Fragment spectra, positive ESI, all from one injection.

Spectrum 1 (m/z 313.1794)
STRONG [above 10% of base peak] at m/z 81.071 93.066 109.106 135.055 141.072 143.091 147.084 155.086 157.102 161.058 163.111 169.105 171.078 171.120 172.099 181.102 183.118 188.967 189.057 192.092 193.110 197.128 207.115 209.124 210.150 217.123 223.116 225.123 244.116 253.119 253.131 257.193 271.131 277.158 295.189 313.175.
Mass differences fit 2 H2O to 277.158, C3H6 to 271.131. Fragments with one fitting formula: 81.071 C6H9+. Formula: undetermined. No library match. Retention 252 s.

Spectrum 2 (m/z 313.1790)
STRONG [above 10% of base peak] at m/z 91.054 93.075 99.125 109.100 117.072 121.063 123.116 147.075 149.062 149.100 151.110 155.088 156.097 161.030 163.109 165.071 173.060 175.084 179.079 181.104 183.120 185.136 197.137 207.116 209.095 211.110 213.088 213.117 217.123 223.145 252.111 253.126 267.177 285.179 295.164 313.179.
Tentative composition C20H25O3+. Retention 252 s.

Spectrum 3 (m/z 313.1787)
STRONG [above 10% of base peak] at m/z 91.054 [C7H7+] 105.071 [C8H9+] 109.102 [C8H13+] 121.066 [C8H9O+] 135.081 [C9H11O+] 143.085 [C11H11+] 147.084 161.094 [C11H13O+] 163.108 171.074 181.107 185.130 [C14H17+] 194.106 195.114 197.096 [C14H13O+] 207.119 [C16H15+] 211.113 [C15H15O+] 217.086 [C13H13O3+] 225.127 [C16H17O+] 239.107 [C16H15O2+] 253.157 [C18H21O+] 267.172 [C19H23O+] 277.159 [C20H21O+] 295.168 [C20H23O2+] 313.179 [C20H25O3+ (precursor)].
WEAK [below 10%] at m/z 119.087 149.120 160.083 171.108 173.129 179.081 183.113 197.131 [C15H17+] 212.122 215.113 235.144.
Tentative composition C20H25O3+. Retention 250 s.

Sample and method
Source: Euphorbia abdelkuri
MS platform: Maxis II q-TOF
Preparation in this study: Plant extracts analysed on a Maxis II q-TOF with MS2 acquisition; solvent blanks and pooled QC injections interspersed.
Dataset: Various plant parts
